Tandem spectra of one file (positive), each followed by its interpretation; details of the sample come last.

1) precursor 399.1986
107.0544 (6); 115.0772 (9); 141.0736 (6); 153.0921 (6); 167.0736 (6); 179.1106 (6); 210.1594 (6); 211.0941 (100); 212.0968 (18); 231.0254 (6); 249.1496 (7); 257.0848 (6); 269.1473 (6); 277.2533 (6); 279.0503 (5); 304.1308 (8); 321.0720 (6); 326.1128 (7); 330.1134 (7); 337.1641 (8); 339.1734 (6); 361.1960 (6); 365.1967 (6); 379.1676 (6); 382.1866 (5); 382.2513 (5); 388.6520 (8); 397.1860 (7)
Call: [2M+Na]+ of C9H16O4; best candidate, uncertain: Azelaic acid, O=C(O)CCCCCCCC(=O)O. Likely class: Fatty Acyls. This ion alone may not settle the call. RT = 3.2 min.
Peak assignments: 211.0941: C9H16NaO4+

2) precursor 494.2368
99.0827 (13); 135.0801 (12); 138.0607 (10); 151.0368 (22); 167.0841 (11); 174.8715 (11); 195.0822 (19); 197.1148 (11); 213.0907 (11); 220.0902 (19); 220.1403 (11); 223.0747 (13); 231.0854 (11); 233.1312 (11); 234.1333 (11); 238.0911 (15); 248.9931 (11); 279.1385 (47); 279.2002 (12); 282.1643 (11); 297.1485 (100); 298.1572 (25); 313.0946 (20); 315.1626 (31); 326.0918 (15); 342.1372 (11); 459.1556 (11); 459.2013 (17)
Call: Best ion formula, uncertain: C25H36NO9+. A better scan would help confirm this. RT = 3.4 min

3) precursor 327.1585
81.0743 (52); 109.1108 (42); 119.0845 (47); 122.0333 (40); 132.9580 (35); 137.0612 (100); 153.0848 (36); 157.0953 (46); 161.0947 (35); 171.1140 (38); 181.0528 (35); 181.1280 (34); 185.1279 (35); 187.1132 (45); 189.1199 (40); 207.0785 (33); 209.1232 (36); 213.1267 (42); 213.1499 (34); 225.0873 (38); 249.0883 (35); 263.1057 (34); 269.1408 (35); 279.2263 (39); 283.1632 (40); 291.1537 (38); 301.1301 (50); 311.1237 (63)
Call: Best ion formula, uncertain: C20H23O4+. A better scan would help confirm this. Much of the strong signal is not assigned to this ion. RT = 3.1 min

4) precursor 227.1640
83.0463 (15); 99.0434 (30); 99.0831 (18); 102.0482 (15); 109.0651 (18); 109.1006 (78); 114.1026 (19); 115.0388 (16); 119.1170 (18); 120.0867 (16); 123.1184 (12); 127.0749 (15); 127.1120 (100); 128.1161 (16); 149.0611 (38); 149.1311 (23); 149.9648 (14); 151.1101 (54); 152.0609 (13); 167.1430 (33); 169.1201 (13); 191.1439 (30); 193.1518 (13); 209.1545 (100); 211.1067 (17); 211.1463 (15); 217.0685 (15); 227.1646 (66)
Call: Composition C13H23O3+; not identified further. RT = 3.0 min

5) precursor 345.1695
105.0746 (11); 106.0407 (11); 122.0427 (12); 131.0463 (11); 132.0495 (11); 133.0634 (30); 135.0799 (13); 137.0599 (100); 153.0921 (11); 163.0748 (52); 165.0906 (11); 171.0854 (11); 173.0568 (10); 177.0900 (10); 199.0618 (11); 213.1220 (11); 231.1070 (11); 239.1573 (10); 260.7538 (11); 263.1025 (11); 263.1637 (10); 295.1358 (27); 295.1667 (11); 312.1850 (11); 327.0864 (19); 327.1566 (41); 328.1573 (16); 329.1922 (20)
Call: Composition C20H25O5+; not identified further. RT = 3.1 min

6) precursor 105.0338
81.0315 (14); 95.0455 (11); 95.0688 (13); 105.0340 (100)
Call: Best ion formula, uncertain: C7H5O+. May be an in-source fragment. RT = 3.4 min

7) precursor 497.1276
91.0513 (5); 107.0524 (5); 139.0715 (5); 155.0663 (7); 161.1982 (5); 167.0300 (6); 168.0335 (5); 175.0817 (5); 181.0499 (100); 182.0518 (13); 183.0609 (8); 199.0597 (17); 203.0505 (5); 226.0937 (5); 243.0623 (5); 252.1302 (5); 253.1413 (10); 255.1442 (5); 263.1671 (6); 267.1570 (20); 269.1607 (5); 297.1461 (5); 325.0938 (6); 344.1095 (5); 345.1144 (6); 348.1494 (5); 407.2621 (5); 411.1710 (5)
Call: Best ion formula, uncertain: C22H25O13+. A better scan would help confirm this. RT = 3.0 min.
Peak assignments: 181.0499: C9H9O4+; 199.0597: C9H11O5+

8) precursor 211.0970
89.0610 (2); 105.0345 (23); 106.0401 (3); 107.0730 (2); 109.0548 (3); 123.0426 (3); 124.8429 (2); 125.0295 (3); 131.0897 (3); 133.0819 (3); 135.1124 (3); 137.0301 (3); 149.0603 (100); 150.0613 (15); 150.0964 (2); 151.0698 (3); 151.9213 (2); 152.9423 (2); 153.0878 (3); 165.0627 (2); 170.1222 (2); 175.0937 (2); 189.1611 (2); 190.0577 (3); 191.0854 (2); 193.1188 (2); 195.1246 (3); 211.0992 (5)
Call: [M+H]+ of C11H14O4; best candidate, uncertain: 2-(2-Hydroxyethoxy)ethyl benzoate, O=C(OCCOCCO)c1ccccc1. Likely class: Benzene and substituted derivatives. A better scan would help confirm this. RT = 3.3 min.
Candidates for C11H14O4 [M+H]+, with the chance of each: 0.68 2-(2-Hydroxyethoxy)ethyl benzoate, O=C(OCCOCCO)c1ccccc1; 0.32 something else
Peak assignments: 149.0603: C9H9O2+ loss of C2H6O2

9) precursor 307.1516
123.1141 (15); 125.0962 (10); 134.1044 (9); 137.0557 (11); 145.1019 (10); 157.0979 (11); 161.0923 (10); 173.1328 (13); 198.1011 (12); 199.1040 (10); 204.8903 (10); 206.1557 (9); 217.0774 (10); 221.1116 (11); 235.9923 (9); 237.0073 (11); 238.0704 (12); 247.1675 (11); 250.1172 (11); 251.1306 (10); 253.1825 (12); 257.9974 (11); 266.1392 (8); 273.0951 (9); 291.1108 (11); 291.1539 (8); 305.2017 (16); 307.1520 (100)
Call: Best ion formula, uncertain: C15H24NaO5+. This ion alone may not settle the call. RT = 3.2 min

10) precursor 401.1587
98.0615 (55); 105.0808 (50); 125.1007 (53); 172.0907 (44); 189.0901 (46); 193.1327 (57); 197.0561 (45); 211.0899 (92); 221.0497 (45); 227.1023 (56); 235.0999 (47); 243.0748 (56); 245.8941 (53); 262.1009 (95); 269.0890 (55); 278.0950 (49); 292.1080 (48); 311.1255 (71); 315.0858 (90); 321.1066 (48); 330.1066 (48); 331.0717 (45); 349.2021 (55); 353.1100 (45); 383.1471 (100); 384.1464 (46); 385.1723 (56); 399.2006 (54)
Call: Best ion formula, uncertain: C22H25O7+. A better scan would help confirm this. Much of the strong signal is not assigned to this ion. RT = 3.1 min

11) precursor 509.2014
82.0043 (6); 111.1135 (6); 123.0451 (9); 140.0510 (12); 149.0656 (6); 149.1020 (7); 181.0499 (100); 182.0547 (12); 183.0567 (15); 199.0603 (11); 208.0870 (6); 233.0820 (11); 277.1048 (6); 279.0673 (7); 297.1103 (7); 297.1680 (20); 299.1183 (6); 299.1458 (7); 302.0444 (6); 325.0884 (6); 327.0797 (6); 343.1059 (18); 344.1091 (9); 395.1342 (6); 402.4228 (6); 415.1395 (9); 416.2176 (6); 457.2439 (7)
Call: Best ion formula, uncertain: C25H33O11+. RT = 3.4 min.
Peak assignments: 181.0499: C9H9O4+; 199.0603: C9H11O5+; 395.1342: C19H23O9+; 415.1395: C22H23O8+ loss of C3H10O3

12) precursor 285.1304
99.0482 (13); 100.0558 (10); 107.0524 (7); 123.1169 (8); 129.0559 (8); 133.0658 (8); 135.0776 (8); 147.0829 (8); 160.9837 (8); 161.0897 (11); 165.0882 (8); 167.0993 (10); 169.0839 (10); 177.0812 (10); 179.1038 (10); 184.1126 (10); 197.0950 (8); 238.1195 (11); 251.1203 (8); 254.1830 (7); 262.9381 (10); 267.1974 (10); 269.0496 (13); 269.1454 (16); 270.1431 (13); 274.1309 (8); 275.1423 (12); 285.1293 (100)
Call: Best ion formula, uncertain: C12H22NaO6+. This ion alone may not settle the call. RT = 3.0 min

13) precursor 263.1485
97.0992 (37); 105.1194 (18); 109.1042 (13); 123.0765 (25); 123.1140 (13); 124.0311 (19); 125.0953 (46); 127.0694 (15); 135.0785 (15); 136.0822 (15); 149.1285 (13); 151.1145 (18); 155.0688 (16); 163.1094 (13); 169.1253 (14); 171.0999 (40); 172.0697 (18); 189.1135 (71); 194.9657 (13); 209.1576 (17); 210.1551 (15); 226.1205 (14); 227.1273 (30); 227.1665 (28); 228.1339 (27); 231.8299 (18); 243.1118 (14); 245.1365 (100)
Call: Composition C12H23O6+; not identified further. A better scan would help confirm this. Much of the strong signal is not assigned to this ion. RT = 3.0 min

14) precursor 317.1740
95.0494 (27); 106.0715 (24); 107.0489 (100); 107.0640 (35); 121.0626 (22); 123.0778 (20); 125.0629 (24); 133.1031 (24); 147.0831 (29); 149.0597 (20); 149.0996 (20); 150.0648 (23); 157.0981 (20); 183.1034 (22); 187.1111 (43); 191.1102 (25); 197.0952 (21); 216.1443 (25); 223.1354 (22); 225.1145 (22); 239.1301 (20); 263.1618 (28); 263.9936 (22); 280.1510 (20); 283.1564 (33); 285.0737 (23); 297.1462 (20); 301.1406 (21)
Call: By mass alone: 107.0489 C7H7O+, 95.0494 C6H7O+. No formula scored well. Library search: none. RT = 3.3 min

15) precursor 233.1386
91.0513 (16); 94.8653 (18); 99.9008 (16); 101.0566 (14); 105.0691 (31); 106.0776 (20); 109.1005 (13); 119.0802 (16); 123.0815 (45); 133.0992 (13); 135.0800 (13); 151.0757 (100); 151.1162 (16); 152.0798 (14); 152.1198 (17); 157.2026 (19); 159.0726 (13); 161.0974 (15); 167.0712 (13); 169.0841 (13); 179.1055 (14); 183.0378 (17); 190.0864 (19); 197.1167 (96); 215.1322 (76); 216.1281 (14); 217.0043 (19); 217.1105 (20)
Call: Composition C11H21O5+; not identified further. Much of the strong signal is not assigned to this ion. RT = 3.1 min

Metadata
Organism: Homo sapiens
MS platform: maXis
Extract: ethanol-water (1:1)
Method: C18 reverse phase, ESI positive, maXis
Material: skin swab
Clinical group: healthy
Study: Metabolites of psoriasis vs healthy skin Pilot study
Repository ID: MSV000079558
